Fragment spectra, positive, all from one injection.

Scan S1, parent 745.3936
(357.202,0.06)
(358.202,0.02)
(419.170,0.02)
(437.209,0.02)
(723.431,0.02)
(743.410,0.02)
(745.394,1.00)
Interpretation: Likely formula C43H54N4O6 ([M+Na]+, ion C43H54N4NaO6+). Another ion of the same compound would help confirm this. Confidence 0.72. tR 6.2 min.
Assigned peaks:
  357.202 C17H29N2O6+
  358.202 C21H28NO4+
  437.209 C28H30NaO3+
  745.394 C43H54N4NaO6+ precursor

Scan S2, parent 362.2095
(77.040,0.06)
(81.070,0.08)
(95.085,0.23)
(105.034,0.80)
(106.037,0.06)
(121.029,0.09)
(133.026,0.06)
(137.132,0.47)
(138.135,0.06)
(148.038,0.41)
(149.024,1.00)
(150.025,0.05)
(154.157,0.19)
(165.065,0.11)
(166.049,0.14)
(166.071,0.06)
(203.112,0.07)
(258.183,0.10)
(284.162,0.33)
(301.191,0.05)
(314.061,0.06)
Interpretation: Neutral losses: C6H6 to 284.162. By mass alone: 137.132 C10H17+, 95.085 C7H11+, 81.070 C6H9+. Formula candidates: C17H33NO5P+ (58% of fragment height). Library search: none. tR 6.0 min.

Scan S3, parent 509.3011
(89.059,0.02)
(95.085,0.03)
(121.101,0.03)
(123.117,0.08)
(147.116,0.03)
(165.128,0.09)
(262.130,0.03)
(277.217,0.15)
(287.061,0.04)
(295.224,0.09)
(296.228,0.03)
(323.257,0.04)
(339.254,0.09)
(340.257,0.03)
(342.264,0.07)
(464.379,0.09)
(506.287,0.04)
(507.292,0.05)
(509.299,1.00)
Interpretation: By mass alone: 147.116 C11H15+, 123.117 C9H15+, 121.101 C9H13+, 95.085 C7H11+, 89.059 C4H9O2+. No confident formula. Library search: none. tR 6.1 min.

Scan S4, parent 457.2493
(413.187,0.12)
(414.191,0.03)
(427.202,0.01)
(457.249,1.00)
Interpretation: Composition C29H33N2O3+; not identified further. Confidence 0.98. tR 6.1 min.
Structure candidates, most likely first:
  CCN(CC)c1ccc2c(-c3ccccc3C(=O)OC)c3ccc(=[N+](CC)CC)cc-3oc2c1 as [M]+ 0.26
  CCN(CC)c1ccc2c(c1)Oc1cc(N(CC)CC)ccc1C21OC(=O)c2cc(C)ccc21 as [M+H]+ 0.04
  none of these 0.70
Assigned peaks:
  413.187 C26H25N2O3+ loss of C3H8
  427.202 C27H27N2O3+ loss of C2H6
  457.249 C29H33N2O3+ precursor

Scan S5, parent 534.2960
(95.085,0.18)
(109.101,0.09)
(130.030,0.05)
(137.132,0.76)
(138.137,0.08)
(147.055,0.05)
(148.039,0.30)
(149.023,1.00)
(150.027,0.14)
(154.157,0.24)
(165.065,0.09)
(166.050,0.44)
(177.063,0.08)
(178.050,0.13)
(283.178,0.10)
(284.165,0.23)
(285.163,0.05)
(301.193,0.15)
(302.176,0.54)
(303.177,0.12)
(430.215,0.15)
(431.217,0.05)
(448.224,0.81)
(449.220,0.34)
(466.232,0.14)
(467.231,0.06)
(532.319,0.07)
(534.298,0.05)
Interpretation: Neutral losses: C5H8 to 466.232. By mass alone: 137.132 C10H17+, 109.101 C8H13+, 95.085 C7H11+. No confident formula. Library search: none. tR 6.2 min.

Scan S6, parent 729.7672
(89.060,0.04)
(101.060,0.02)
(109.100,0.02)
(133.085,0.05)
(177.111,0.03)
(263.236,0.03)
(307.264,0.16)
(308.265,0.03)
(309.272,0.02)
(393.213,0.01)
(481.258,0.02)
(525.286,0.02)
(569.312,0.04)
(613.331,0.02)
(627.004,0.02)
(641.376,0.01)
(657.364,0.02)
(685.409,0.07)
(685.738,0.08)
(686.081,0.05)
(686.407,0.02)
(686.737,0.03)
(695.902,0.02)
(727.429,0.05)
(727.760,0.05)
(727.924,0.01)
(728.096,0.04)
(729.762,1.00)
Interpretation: By mass alone: 101.060 C5H9O2+, 89.060 C4H9O2+. No confident formula. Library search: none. tR 6.4 min.

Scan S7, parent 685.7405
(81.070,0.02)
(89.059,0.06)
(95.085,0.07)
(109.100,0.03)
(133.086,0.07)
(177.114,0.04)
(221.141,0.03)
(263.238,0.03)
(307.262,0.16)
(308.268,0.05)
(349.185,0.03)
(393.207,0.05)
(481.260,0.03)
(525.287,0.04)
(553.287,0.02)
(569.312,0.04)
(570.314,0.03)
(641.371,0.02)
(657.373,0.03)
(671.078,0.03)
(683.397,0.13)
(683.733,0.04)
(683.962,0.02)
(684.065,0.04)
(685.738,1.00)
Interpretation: By mass alone: 133.086 C6H13O3+, 89.059 C4H9O2+, 81.070 C6H9+. No confident formula. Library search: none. tR 6.4 min.

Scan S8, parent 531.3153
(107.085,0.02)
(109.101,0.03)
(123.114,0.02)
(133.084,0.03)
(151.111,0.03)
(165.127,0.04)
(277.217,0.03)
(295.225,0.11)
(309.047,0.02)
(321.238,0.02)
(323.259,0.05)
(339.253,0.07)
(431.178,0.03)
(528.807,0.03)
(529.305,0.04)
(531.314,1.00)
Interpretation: By mass alone: 165.127 C11H17O+, 109.101 C8H13+, 107.085 C8H11+. No confident formula. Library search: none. tR 6.1 min.

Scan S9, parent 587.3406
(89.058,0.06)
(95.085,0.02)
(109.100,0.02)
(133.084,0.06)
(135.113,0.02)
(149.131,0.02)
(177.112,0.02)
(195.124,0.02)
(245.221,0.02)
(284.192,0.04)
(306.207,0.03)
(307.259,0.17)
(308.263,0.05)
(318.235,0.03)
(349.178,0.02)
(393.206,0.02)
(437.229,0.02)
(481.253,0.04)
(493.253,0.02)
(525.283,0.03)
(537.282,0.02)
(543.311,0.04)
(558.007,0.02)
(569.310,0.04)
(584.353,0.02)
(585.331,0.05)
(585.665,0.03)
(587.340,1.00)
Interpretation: By mass alone: 135.113 C5H15N2O2+, 95.085 C7H11+. No confident formula. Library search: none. tR 6.6 min.

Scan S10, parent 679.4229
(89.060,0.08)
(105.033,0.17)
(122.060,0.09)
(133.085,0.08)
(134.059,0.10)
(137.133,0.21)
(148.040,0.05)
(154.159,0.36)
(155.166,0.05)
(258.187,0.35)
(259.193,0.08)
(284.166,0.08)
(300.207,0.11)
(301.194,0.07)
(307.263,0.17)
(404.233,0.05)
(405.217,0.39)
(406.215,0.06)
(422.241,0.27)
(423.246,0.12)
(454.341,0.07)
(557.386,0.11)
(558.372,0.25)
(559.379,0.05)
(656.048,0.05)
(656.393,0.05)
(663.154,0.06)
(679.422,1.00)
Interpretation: Likely formula C42H54N4O4 ([M+H]+, ion C42H55N4O4+). Confidence 0.76. tR 6.5 min.
Assigned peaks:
  105.033 C7H5O+
  122.060 C7H8NO+
  134.059 C8H8NO+
  137.133 C10H17+
  148.040 C8H6NO2+
  154.159 C10H20N+
  300.207 C18H26N3O+
  307.263 C20H35O2+
  404.233 C25H30N3O2+
  405.217 C25H29N2O3+
  454.341 C28H44N3O2+
  679.422 C42H55N4O4+ precursor

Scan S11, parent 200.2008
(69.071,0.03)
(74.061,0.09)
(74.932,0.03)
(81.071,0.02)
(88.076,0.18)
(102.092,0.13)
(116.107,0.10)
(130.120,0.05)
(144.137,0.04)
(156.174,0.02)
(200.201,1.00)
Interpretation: Likely Dodecanamide, CCCCCCCCCCCC(N)=O or a close isomer (C12H25NO, [M+H]+). Class: Fatty Acyls. Confidence 0.80. tR 6.3 min.
Structure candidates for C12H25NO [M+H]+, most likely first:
  Dodecanamide, CCCCCCCCCCCC(N)=O 0.80
  none of these 0.20
Assigned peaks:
  74.061 C3H8NO+
  81.071 C6H9+
  88.076 C4H10NO+
  102.092 C5H12NO+ loss of C7H14
  116.107 C6H14NO+ loss of C6H12
  156.174 C10H22N+ loss of C2H4O
  200.201 C12H26NO+ precursor

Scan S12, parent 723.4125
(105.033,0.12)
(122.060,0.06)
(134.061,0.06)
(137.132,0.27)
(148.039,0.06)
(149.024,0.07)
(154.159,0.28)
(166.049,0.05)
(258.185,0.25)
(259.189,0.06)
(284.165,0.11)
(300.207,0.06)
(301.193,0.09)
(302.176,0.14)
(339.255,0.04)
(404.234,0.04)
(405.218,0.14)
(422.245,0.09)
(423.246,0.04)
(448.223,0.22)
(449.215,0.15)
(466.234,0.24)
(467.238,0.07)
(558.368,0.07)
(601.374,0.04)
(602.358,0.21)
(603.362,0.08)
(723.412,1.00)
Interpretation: Likely formula C43H54N4O6 ([M+H]+, ion C43H55N4O6+). Confidence 0.80. tR 6.0 min.
Assigned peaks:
  105.033 C7H5O+
  122.060 C7H8NO+
  134.061 C8H8NO+
  137.132 C10H17+
  148.039 C8H6NO2+
  149.024 C8H5O3+
  154.159 C10H20N+
  166.049 C8H8NO3+
  258.185 C17H24NO+
  284.165 C18H22NO2+
  300.207 C18H26N3O+
  302.176 C18H24NO3+
  339.255 C21H31N4+
  404.234 C25H30N3O2+
  405.218 C25H29N2O3+
  448.223 C26H30N3O4+
  466.234 C26H32N3O5+
  558.368 C35H48N3O3+
  601.374 C36H49N4O4+
  602.358 C36H48N3O5+
  723.412 C43H55N4O6+ precursor

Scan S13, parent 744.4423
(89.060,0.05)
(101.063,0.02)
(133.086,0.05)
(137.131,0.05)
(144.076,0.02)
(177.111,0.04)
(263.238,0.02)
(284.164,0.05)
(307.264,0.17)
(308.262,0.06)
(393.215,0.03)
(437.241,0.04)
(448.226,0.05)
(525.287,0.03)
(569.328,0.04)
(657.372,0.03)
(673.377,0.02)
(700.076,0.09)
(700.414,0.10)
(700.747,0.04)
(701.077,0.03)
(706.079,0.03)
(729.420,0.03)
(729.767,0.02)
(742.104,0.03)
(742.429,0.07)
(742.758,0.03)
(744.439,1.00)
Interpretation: By mass alone: 133.086 C6H13O3+, 89.060 C4H9O2+. No confident formula. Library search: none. tR 6.4 min.

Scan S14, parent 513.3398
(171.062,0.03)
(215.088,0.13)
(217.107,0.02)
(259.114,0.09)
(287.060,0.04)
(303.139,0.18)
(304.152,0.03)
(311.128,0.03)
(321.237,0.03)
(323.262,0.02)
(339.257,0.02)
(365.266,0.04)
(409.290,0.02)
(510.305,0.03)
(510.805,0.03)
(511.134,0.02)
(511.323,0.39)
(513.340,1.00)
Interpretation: Ion formula probably C26H50NaO8+. This scan alone may not settle the call. tR 6.0 min.

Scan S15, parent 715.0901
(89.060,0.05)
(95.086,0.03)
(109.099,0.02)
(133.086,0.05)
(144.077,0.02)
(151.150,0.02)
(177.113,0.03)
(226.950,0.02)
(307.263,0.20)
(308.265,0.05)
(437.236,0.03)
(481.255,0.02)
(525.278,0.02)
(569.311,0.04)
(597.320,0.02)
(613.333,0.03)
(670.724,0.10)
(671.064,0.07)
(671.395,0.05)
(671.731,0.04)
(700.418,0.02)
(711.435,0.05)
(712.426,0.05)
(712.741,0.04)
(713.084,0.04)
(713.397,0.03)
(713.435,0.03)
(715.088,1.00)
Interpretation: By mass alone: 144.077 C5H10N3O2+, 133.086 C6H13O3+, 89.060 C4H9O2+. No confident formula. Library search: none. tR 6.4 min.

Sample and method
Source given for the study: Marine Sediment
Acquired on: impact
Sample metadata: method: C18 RP-UHPLC, positive mode, Bruker maXis Impact; extract: 50% methanol; material: marine reef sediment
Title: SEED Sediment Samples Dec 2018
Tags: Marine Sediment, Reef, Soil
MassIVE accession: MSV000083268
